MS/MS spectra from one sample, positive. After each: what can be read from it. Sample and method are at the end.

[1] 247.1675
<p m="116.0009" h="6"/>
<p m="124.0601" h="9"/>
<p m="124.0864" h="100"/> "C6H10N3+"
<p m="125.0899" h="9"/>
<p m="176.0553" h="9"/>
<p m="189.1119" h="8"/>
<p m="190.1150" h="8"/>
<p m="204.1451" h="9"/>
<p m="220.8561" h="5"/>
Assignment: Best ion formula, uncertain: C12H19N6+. This scan alone may not settle the call. Elutes at 10.9 min.

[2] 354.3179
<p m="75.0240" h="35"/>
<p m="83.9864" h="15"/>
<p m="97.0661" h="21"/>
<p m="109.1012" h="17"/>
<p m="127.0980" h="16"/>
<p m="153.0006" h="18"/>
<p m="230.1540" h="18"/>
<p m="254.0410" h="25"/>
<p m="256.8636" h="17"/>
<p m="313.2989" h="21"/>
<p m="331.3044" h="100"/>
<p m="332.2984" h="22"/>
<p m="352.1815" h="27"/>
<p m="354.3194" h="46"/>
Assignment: Small ions: 109.1012 C8H13+. Elutes at 11.0 min.

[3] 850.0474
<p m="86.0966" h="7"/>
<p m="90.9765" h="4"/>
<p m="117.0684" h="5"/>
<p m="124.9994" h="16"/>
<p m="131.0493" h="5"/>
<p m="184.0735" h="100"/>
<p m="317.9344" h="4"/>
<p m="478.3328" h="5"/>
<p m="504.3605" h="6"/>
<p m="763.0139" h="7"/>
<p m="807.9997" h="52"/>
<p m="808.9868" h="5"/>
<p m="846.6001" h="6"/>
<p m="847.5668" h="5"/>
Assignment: Losses from the precursor: C3H6 to 807.9997. Small ions: 86.0966 C5H12N+. Elutes at 10.8 min.

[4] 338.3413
<p m="81.0700" h="3"/> "C6H9+"
<p m="97.1025" h="3"/>
<p m="109.1015" h="3"/> "C8H13+"
<p m="111.0793" h="3"/> "C7H11O+"
<p m="111.1150" h="2"/>
<p m="114.0925" h="4"/>
<p m="128.1070" h="3"/> "C7H14NO+"
<p m="149.1322" h="2"/> "C11H17+"
<p m="170.1559" h="2"/>
<p m="240.2397" h="2"/>
<p m="303.3052" h="6"/> "C22H39+ loss of H2O + NH3"
<p m="321.3146" h="15"/> "C22H41O+ loss of NH3"
<p m="322.3183" h="2"/>
<p m="338.3422" h="100"/> "precursor"
Assignment: A weak lead: FA 22:1 amide, C22H43NO, [M+H]+. This scan alone may not settle the call. Elutes at 11.3 min.

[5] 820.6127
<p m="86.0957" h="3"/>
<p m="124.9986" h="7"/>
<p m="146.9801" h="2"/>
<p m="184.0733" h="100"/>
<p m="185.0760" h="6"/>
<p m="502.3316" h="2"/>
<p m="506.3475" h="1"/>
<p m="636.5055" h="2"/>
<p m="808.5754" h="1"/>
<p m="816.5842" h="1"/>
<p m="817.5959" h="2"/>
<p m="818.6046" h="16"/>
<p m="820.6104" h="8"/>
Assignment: Probably PC O-40:7, C48H84NO7P, as [M+H]+. What was isolated is the M+2 isotope of that ion. Elutes at 11.8 min.

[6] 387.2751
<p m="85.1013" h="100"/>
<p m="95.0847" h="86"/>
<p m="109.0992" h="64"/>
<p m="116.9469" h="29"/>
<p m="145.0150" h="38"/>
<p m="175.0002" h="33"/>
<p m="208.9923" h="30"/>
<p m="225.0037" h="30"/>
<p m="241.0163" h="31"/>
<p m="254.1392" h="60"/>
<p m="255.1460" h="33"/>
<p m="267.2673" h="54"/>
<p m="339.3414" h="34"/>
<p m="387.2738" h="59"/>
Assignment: Best ion formula, uncertain: C21H39O6+. Much of the strong signal is not assigned to this ion. Elutes at 10.4 min.

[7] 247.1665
<p m="93.9610" h="3"/>
<p m="120.9632" h="4"/>
<p m="124.0867" h="100"/> "C6H10N3+"
<p m="124.9985" h="2"/>
<p m="125.0978" h="6"/>
<p m="148.0827" h="8"/>
<p m="151.9841" h="2"/>
<p m="158.9591" h="4"/>
<p m="165.1150" h="5"/>
<p m="189.1087" h="3"/>
<p m="207.0740" h="2"/>
<p m="218.1384" h="3"/>
<p m="230.0956" h="4"/>
<p m="247.1685" h="10"/> "precursor"
Assignment: The ion is C12H19N6+. This scan alone may not settle the call. Elutes at 12.1 min.

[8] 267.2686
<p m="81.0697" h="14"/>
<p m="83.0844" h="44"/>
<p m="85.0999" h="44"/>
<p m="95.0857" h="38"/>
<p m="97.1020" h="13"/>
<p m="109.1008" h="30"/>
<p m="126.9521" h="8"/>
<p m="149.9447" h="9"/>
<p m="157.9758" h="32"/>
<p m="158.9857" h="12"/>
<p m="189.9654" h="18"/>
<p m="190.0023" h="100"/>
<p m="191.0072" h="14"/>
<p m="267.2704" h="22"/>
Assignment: Best ion formula, uncertain: C18H35O+. Elutes at 10.4 min.

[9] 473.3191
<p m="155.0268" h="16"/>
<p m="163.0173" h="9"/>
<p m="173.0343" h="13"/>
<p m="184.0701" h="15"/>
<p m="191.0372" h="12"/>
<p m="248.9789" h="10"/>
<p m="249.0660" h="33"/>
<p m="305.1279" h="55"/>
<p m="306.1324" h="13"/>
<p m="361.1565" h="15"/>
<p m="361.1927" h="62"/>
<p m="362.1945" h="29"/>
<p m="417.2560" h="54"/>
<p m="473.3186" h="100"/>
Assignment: The ion is C29H46O3P+. This scan alone may not settle the call. Elutes at 11.6 min.

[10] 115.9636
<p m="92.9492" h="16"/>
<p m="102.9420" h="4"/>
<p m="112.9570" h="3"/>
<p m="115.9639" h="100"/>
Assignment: Reads as inorganic or metal-containing ion. This scan alone may not settle the call. Elutes at 10.5 min.

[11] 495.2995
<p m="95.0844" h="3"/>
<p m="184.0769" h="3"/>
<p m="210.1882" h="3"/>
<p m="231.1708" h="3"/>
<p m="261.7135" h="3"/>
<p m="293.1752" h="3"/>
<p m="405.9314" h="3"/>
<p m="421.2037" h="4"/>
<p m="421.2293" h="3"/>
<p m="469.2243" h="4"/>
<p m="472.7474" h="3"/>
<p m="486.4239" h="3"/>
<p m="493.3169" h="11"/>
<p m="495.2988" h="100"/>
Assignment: The ion is C29H45NaO3P+. This ion alone may not settle the call. Elutes at 11.5 min.

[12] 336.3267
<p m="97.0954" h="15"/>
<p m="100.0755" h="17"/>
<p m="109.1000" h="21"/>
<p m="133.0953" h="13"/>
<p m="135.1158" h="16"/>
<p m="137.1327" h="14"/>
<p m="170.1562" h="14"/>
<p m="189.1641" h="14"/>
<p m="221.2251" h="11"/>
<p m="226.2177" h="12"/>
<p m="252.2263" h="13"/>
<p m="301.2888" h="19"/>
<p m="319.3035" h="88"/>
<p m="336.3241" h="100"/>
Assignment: Best ion formula, uncertain: C22H42NO+. This scan alone may not settle the call. Elutes at 10.7 min.

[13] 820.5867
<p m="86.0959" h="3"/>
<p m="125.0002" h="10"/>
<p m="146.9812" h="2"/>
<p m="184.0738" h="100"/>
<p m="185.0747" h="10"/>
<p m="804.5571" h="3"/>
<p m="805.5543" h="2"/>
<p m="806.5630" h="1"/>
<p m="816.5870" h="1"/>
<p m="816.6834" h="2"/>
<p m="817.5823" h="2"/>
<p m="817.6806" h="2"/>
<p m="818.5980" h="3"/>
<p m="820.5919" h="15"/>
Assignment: The ion is C47H83NO8P+. This scan alone may not settle the call. Elutes at 11.2 min.

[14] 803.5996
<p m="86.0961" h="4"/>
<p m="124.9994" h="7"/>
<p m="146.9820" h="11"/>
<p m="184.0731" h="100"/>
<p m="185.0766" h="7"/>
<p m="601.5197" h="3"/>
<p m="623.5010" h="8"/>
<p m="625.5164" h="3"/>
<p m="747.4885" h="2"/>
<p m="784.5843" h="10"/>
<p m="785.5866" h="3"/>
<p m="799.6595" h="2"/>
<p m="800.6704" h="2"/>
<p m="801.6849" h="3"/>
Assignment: Probably PC 36:2;O, C44H84NO9P, as [M+H]+. What was isolated is the M+1 isotope of that ion. Elutes at 12.2 min.

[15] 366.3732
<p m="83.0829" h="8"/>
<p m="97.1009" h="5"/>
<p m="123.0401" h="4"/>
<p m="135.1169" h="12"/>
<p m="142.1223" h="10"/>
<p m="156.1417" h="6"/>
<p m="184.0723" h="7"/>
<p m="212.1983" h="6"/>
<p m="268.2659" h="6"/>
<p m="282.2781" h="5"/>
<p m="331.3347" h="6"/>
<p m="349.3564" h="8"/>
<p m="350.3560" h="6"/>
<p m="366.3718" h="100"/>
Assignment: Losses from the precursor: H2O + NH3 to 331.3347. Small ions: 142.1223 C8H16NO+, 135.1169 C10H15+, 97.1009 C7H13+. Elutes at 12.3 min.

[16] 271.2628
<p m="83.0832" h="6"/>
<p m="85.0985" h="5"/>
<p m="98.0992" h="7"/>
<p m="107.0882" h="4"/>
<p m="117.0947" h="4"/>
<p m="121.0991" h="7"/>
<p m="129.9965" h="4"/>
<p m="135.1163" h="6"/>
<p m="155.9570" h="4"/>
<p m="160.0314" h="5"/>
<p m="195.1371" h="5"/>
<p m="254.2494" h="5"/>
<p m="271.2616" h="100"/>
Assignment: The ion is C17H35O2+. This scan alone may not settle the call. Elutes at 11.7 min.

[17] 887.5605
<p m="119.0819" h="10"/>
<p m="121.1023" h="10"/>
<p m="124.9974" h="10"/>
<p m="148.1153" h="10"/>
<p m="184.0705" h="11"/>
<p m="185.0772" h="16"/>
<p m="299.2436" h="8"/>
<p m="341.3044" h="23"/> "C21H41O3+"
<p m="625.5196" h="14"/> "C41H69O4+"
<p m="627.4587" h="12"/>
<p m="627.5353" h="100"/> "C41H71O4+"
<p m="628.5391" h="29"/>
<p m="883.4999" h="8"/>
<p m="884.5204" h="14"/>
Assignment: Probably PI 38:4, C47H83O13P, as [M+H]+. This scan alone may not settle the call. Elutes at 10.7 min.

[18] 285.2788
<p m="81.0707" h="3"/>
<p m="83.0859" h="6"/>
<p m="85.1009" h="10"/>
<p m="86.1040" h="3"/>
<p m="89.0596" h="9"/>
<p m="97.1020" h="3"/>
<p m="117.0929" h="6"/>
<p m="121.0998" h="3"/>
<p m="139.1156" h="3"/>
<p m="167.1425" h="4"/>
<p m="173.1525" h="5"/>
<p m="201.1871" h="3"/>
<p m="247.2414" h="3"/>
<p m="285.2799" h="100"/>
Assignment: Formula candidates: C18H37O2+ 0.52. Top candidate: [M+H]+ of C18H36O2. Assuming C18H37O2+: fragment formulas: 173.1525 C10H21O2+, 85.1009 C6H13+, 83.0859 C6H11+. Elutes at 11.1 min.

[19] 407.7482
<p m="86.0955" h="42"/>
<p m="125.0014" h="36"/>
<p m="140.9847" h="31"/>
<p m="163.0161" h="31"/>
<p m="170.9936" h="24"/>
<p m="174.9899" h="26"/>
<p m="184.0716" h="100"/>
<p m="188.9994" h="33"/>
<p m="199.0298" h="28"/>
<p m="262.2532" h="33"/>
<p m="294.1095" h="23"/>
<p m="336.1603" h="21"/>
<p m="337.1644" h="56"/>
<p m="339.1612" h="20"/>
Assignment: Small ions: 86.0955 C5H12N+. Elutes at 11.8 min.

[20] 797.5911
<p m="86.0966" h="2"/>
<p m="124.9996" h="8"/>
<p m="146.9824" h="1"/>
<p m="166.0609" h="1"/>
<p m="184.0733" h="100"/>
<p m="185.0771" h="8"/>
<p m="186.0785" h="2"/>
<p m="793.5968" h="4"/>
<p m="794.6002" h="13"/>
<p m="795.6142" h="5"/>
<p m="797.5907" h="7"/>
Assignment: Best ion formula, uncertain: C45H83NO8P+. Elutes at 11.9 min.

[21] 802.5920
<p m="86.0958" h="7"/> "C5H12N+"
<p m="124.9991" h="8"/> "C2H6O4P+"
<p m="146.9821" h="20"/>
<p m="184.0730" h="100"/> "C5H15NO4P+"
<p m="185.0765" h="8"/>
<p m="186.0770" h="4"/>
<p m="601.5253" h="3"/>
<p m="623.5036" h="8"/> "C41H67O4+"
<p m="624.5002" h="3"/>
<p m="747.4958" h="3"/>
<p m="784.5837" h="9"/> "C44H83NO8P+ loss of H2O"
<p m="798.5992" h="4"/>
<p m="799.6602" h="6"/>
<p m="800.6587" h="4"/>
Assignment: Probably PC 36:2;O, C44H84NO9P, as [M+H]+. This scan alone may not settle the call. Elutes at 12.1 min.

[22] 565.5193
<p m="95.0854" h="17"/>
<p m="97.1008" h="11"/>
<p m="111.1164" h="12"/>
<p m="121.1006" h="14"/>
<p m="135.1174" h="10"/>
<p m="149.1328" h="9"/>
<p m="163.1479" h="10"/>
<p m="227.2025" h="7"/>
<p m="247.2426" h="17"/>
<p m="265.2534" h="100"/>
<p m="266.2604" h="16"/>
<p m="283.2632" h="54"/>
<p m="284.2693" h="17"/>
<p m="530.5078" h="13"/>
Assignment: The ion is C36H69O4+. Elutes at 10.3 min.

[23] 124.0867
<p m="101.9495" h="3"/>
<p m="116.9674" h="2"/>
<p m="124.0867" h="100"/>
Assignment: Best ion formula, uncertain: C6H10N3+. This scan alone may not settle the call. Elutes at 10.5 min.

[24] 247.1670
<p m="124.0860" h="100"/> "C6H10N3+"
<p m="125.0894" h="21"/>
<p m="148.0820" h="8"/>
<p m="176.0971" h="5"/>
<p m="186.0082" h="8"/>
<p m="189.1157" h="6"/>
<p m="190.1088" h="5"/> "C9H12N5+ loss of C3H7N"
<p m="206.1404" h="6"/>
<p m="213.1206" h="8"/>
<p m="235.8897" h="8"/>
<p m="247.1667" h="40"/> "precursor"
Assignment: Best ion formula, uncertain: C12H19N6+. This scan alone may not settle the call. Elutes at 11.4 min.

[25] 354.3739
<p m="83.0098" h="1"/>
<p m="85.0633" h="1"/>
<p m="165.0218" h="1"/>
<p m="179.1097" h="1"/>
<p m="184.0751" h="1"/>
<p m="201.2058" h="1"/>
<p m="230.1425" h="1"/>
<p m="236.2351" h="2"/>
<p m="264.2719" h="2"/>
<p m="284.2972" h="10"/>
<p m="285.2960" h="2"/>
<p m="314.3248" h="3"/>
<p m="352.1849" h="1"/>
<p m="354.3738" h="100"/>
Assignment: The ion is C23H48NO+. This scan alone may not settle the call. Elutes at 11.9 min.

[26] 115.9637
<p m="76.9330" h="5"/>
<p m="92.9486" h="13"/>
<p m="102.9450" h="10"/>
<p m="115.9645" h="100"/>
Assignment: Reads as inorganic or metal-containing ion. This scan alone may not settle the call. Elutes at 11.2 min.

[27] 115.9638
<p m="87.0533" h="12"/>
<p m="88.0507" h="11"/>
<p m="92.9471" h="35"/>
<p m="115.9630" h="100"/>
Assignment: Reads as inorganic or metal-containing ion. This scan alone may not settle the call. Elutes at 11.7 min.

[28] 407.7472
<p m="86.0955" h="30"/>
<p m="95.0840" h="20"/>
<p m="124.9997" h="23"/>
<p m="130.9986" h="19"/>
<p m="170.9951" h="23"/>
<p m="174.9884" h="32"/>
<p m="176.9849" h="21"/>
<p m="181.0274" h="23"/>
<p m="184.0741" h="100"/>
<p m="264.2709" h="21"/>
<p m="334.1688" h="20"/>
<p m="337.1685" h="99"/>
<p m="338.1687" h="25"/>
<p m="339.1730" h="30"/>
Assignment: Small ions: 86.0955 C5H12N+. Elutes at 11.2 min.

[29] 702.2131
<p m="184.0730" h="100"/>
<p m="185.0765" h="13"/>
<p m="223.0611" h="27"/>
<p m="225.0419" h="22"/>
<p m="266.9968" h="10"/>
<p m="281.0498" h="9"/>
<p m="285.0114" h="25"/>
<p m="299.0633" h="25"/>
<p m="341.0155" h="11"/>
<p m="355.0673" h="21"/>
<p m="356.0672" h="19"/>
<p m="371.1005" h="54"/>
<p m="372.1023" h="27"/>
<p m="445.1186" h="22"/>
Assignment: Reads as siloxane background ion. This scan alone may not settle the call. Elutes at 12.0 min.

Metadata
MS platform: maXis 4G
Run type: blank
Dataset: Nobel twin study blood plasma
